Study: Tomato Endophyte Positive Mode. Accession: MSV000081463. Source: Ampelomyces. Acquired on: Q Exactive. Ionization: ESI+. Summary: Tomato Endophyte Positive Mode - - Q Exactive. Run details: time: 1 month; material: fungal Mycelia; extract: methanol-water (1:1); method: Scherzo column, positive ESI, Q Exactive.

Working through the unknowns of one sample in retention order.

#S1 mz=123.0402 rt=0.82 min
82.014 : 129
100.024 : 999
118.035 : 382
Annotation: Probably not a sample metabolite as such: magnesium adduct ion, MgC4H7N2O+.

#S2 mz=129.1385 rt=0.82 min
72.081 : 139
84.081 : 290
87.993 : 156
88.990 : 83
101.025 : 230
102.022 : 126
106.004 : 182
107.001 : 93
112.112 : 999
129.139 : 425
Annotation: Likely formula C7H16N2 ([M+H]+, ion C7H17N2+).
Candidates for C7H16N2 [M+H]+, with the chance of each: 3-pyrrolidin-1-ylpropan-1-amine, NCCCN1CCCC1: 0.12; 1,5-diazonane, C1CCNCCCNC1: 0.05; none of these: 0.83
Fragment ions: 72.081: C4H10N+ (C3H7N lost); 84.081: C5H10N+ (C2H7N lost); 112.112: C7H14N+ (NH3 lost); 129.139: precursor

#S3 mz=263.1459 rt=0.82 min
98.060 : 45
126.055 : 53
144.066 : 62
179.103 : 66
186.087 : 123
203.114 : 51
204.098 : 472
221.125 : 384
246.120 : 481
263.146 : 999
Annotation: Tentatively Streptidine, NC(N)=NC1C(O)C(O)C(O)C(N=C(N)N)C1O (C8H18N6O4, [M+H]+). Class: Organooxygen compounds.
Candidates for C8H18N6O4 [M+H]+, with the chance of each: Streptidine, NC(N)=NC1C(O)C(O)C(O)C(N=C(N)N)C1O: 0.54; NN=CNC1C(O)C(O)C(O)C(N=C(N)N)C1O: 0.05; none of these: 0.41
Fragment ions: 98.060: C5H8NO+; 179.103: C6H15N2O4+ (C2H4N4 lost); 186.087: C7H12N3O3+ (CH7N3O lost); 203.114: C7H15N4O3+ (CH4N2O lost); 204.098: C7H14N3O4+ (CH5N3 lost); 221.125: C7H17N4O4+ (CH2N2 lost); 246.120: C8H16N5O4+ (NH3 lost); 263.146: precursor

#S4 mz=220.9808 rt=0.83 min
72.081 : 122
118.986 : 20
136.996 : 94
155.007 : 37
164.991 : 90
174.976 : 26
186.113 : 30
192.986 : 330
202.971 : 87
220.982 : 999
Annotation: Likely inorganic or metal-containing ion. A better scan would help confirm this.

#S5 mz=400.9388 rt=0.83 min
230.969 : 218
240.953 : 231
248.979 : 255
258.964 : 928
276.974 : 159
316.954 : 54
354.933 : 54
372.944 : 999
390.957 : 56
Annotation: Likely inorganic or metal-containing ion.

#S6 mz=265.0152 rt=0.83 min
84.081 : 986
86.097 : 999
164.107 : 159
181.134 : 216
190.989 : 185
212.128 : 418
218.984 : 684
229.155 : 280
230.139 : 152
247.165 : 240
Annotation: Unassigned.

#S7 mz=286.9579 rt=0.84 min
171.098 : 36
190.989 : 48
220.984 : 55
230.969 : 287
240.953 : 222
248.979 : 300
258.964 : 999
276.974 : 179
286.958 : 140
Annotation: Likely inorganic or metal-containing ion.

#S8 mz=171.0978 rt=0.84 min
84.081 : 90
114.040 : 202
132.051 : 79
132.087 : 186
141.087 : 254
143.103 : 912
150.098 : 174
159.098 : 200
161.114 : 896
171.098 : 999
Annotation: Probably not a sample metabolite as such: magnesium adduct ion, MgC6H15N2O2+.

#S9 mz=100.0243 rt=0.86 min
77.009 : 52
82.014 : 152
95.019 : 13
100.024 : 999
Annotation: Probably not a sample metabolite as such: magnesium adduct ion, MgC2H6NO2+.

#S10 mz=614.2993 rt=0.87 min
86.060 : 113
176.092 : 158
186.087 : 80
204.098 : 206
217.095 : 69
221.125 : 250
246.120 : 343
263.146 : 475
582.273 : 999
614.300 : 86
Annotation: Neutral losses: CH4O to 582.273. By mass alone: 86.060 C4H8NO+.

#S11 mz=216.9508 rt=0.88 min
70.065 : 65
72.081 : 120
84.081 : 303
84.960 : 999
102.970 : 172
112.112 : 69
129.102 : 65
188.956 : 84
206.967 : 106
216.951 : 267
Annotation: Likely inorganic or metal-containing ion.

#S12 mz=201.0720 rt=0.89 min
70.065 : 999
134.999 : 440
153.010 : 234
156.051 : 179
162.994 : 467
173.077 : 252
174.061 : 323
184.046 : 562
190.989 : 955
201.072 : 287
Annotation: Neutral losses: NH3 to 184.046, HCN to 174.061, CO to 173.077, CH3NO to 156.051.

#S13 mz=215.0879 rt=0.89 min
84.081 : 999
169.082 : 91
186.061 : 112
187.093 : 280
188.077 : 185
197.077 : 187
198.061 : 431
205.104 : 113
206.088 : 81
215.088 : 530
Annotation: Neutral losses: NH3 to 198.061, H2O to 197.077, HCN to 188.077, CO to 187.093.

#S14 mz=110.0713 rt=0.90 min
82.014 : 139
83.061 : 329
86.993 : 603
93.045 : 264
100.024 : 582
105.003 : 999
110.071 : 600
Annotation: Ion formula C5H8N3+; adduct and structure open. May be an in-source fragment. Much of the strong signal is not assigned to this ion.

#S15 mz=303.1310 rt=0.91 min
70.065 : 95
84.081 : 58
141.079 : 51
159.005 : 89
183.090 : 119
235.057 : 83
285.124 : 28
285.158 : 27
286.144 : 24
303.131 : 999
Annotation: Likely formula C11H24N2O5 ([M+K]+, ion C11H24KN2O5+). Class: Organooxygen compounds. This ion alone may not settle the call.
Fragment ions: 70.065: C4H8N+; 84.081: C5H10N+; 141.079: C5H14KN2+; 159.005: C4H8KO4+; 183.090: C7H16KN2O+; 303.131: precursor

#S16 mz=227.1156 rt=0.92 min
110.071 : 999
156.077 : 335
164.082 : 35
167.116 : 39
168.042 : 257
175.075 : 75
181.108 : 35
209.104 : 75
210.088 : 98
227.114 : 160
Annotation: Ion formula C9H20KN2O2+; adduct and structure open. This ion alone may not settle the call.

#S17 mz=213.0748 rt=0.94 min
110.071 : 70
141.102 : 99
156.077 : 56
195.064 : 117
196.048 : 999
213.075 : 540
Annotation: Likely formula C9H10N4O ([M+Na]+, ion C9H10N4NaO+). A better scan would help confirm this.
Fragment ions: 110.071: C5H8N3+; 195.064: C9H8N4Na+ (H2O lost); 196.048: C9H7N3NaO+ (NH3 lost); 213.075: precursor

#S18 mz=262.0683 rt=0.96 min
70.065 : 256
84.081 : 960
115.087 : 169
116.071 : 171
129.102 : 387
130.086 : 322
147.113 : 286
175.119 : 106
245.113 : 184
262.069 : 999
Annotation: Candidate ion formulas, none certain: C9H16N3O2S2+ 0.15. By mass alone: 129.102 C6H13N2O+, 116.071 C5H10NO2+, 115.087 C5H11N2O+, 84.081 C5H10N+, 70.065 C4H8N+. Often a marker: 84.081 (lysine or pipecolate immonium), 70.065 (proline immonium); isomers are possible.

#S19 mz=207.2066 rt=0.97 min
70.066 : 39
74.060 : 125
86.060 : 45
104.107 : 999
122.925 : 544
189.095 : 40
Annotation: Tentative composition C10H27N2O2+.
Fragment ions: 74.060: C3H8NO+; 86.060: C4H8NO+; 104.107: C5H14NO+

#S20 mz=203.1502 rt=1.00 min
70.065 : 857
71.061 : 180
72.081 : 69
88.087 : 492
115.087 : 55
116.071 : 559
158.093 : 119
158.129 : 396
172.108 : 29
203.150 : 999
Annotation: Tentatively Symmetric dimethylarginine, CN=C(NC)NCCCC(N)C(=O)O (C8H18N4O2, [M+H]+). Class: Carboxylic acids and derivatives.
Candidates for C8H18N4O2 [M+H]+, with the chance of each: Symmetric dimethylarginine, CN=C(NC)NCCCC(N)C(=O)O: 0.53; N,N-dimethylarginine, [H]N=C(NCCCC(N)C(=O)O)N(C)C: 0.12; none of these: 0.35
Fragment ions: 70.065: C4H8N+; 71.061: C3H7N2+; 72.081: C4H10N+; 88.087: C3H10N3+; 115.087: C5H11N2O+ (C3H8N2O lost); 116.071: C5H10NO2+ (C3H9N3 lost); 158.093: C6H12N3O2+ (C2H7N lost); 158.129: C7H16N3O+ (CH3NO lost); 203.150: precursor

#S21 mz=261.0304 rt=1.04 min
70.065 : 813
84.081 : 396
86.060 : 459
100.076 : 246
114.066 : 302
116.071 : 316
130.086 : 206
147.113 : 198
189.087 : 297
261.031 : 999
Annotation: Tentatively Cystathionine, NC(CCSCC(N)C(=O)O)C(=O)O (C7H14N2O4S, [M+K]+). This ion alone may not settle the call.
Fragment ions: 70.065: C4H8N+; 84.081: C5H10N+; 86.060: C4H8NO+; 100.076: C5H10NO+; 116.071: C5H10NO2+; 130.086: C6H12NO2+; 189.087: C7H13N2O4+ (HKS lost); 261.031: precursor

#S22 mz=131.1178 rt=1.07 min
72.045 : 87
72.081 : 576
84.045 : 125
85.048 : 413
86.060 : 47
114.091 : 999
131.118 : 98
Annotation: Tentatively N-acetylputrescine, CC(=O)NCCCCN (C6H14N2O, [M+H]+).
Candidates for C6H14N2O [M+H]+, with the chance of each: N-acetylputrescine, CC(=O)NCCCCN: 0.52; none of these: 0.48
Fragment ions: 72.045: C3H6NO+ (C3H9N lost); 72.081: C4H10N+ (C2H5NO lost); 86.060: C4H8NO+ (C2H7N lost); 114.091: C6H12NO+ (NH3 lost); 131.118: precursor

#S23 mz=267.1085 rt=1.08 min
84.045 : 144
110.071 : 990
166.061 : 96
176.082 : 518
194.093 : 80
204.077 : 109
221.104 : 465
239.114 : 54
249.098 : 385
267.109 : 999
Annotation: [M+H]+ of C11H14N4O4; a weak lead is O=C1CCC(C(=O)NC(Cc2cnc[nH]2)C(=O)O)N1 or something close to it. Class: Carboxylic acids and derivatives.
Candidates for C11H14N4O4 [M+H]+, with the chance of each: O=C1CCC(C(=O)NC(Cc2cnc[nH]2)C(=O)O)N1: 0.60; none of these: 0.40
Fragment ions: 84.045: C4H6NO+; 110.071: C5H8N3+; 166.061: C7H8N3O2+; 176.082: C9H10N3O+ (C2H5NO3 lost); 194.093: C9H12N3O2+ (C2H3NO2 lost); 204.077: C10H10N3O2+ (CH5NO2 lost); 221.104: C10H13N4O2+ (CH2O2 lost); 239.114: C10H15N4O3+ (CO lost); 249.098: C11H13N4O3+ (H2O lost); 267.109: precursor

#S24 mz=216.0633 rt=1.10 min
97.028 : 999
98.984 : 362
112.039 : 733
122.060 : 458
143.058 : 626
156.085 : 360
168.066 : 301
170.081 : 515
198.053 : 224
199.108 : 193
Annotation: Likely glycerol-3-phosphoethanolamine, NCCOP(=O)(O)OCC(O)CO (C5H14NO6P, [M+H]+). A better scan would help confirm this.
Candidates for C5H14NO6P [M+H]+, with the chance of each: glycerol-3-phosphoethanolamine, NCCOP(=O)(O)OCC(O)CO: 0.85; none of these: 0.15
Fragment ions: 97.028: C5H5O2+; 98.984: H4O4P+; 112.039: C5H6NO2+; 198.053: C5H13NO5P+ (H2O lost)

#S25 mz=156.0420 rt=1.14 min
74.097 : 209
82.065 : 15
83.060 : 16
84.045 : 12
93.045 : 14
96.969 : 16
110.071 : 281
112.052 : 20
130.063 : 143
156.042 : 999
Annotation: By mass alone: 93.045 C5H5N2+.

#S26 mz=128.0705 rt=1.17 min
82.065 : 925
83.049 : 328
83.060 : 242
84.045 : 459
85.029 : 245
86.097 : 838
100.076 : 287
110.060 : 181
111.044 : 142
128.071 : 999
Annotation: Tentative composition C6H10NO2+.
Fragment ions: 82.065: C5H8N+ (CH2O2 lost); 83.049: C5H7O+ (CH3NO lost); 84.045: C4H6NO+ (C2H4O lost); 85.029: C4H5O2+ (C2H5N lost); 100.076: C5H10NO+ (CO lost); 110.060: C6H8NO+ (H2O lost); 111.044: C6H7O2+ (NH3 lost); 128.071: precursor

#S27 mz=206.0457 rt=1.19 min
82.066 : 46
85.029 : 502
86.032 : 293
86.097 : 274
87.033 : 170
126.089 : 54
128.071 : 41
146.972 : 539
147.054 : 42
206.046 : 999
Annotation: Likely choline sulfate, C[N+](C)(C)CCOS(=O)(=O)[O-] (C5H13NO4S, [M+Na]+). Class: Organic sulfuric acids and derivatives. A better scan would help confirm this.
Candidates for C5H13NO4S [M+Na]+, with the chance of each: choline sulfate, C[N+](C)(C)CCOS(=O)(=O)[O-]: 0.76; none of these: 0.24
Fragment ions: 82.066: C5H8N+; 85.029: C4H5O2+; 86.097: C5H12N+; 126.089: C5H13NNaO+ (*OCC[N+](C)(C)C); 146.972: C2H4NaO4S+ (C3H9N lost); 206.046: precursor

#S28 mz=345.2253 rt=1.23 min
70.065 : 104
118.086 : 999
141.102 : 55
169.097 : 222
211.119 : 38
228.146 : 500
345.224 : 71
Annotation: Tentative composition C14H29N6O4+. A better scan would help confirm this.
Fragment ions: 70.065: C4H8N+; 118.086: C5H12NO2+; 141.102: C7H13N2O+; 169.097: C8H13N2O2+; 228.146: C9H18N5O2+; 345.224: precursor

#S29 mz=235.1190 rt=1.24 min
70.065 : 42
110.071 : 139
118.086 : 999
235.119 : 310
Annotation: Ion formula C11H15N4O2+; adduct and structure open. Class: Carboxylic acids and derivatives. A better scan would help confirm this.
Fragment ions: 70.065: C4H8N+; 110.071: C5H8N3+; 118.086: C5H12NO2+; 235.119: precursor

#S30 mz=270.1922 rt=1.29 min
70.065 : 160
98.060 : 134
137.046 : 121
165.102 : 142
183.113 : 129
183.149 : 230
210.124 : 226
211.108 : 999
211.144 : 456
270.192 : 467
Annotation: Ion formula C12H24N5O2+; adduct and structure open. Class: Carboxylic acids and derivatives.
Fragment ions: 70.065: C4H8N+; 98.060: C5H8NO+; 137.046: C5H5N4O+; 165.102: C9H13N2O+; 183.113: C9H15N2O2+ (C3H9N3 lost); 183.149: C10H19N2O+ (C2H5N3O lost); 210.124: C10H16N3O2+ (C2H8N2 lost); 211.144: C11H19N2O2+ (CH5N3 lost); 270.192: precursor

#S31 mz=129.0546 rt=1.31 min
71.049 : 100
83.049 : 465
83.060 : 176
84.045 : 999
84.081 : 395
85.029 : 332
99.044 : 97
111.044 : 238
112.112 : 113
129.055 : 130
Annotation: Neutral losses: H2O to 111.044, CH2O2 to 83.049. By mass alone: 111.044 C6H7O2+, 99.044 C5H7O2+, 85.029 C4H5O2+, 84.045 C4H6NO+, 83.060 C4H7N2+, 83.049 C5H7O+, 71.049 C4H7O+. Often a marker: 84.045 (glutamate or glutamine fragment); isomers are possible.

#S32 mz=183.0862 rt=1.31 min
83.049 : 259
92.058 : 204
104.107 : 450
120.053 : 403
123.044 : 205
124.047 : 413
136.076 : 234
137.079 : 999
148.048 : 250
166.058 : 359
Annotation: Ion formula C6H15O6+; adduct and structure open. Much of the strong signal is not assigned to this ion.

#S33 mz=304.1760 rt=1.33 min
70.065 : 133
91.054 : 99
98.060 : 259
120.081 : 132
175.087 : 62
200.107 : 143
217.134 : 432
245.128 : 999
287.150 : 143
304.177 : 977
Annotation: [M+H]+ of C15H21N5O2; a weak lead is N=C(N)NCCCC1NC(=O)C(Cc2ccccc2)NC1=O or something close to it. Class: Carboxylic acids and derivatives.
Candidates for C15H21N5O2 [M+H]+, with the chance of each: N=C(N)NCCCC1NC(=O)C(Cc2ccccc2)NC1=O: 0.44; none of these: 0.56
Fragment ions: 70.065: C4H8N+; 91.054: C7H7+; 98.060: C5H8NO+; 120.081: C8H10N+; 175.087: C10H11N2O+; 200.107: C13H14NO+; 217.134: C13H17N2O+ (C2H5N3O lost); 245.128: C14H17N2O2+ (CH5N3 lost); 287.150: C15H19N4O2+ (NH3 lost); 304.177: precursor

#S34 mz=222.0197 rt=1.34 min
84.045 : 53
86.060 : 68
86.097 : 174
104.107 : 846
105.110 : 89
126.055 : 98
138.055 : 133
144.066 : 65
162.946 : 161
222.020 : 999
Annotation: Ion formula C5H13KNO4S+; adduct and structure open. This ion alone may not settle the call.
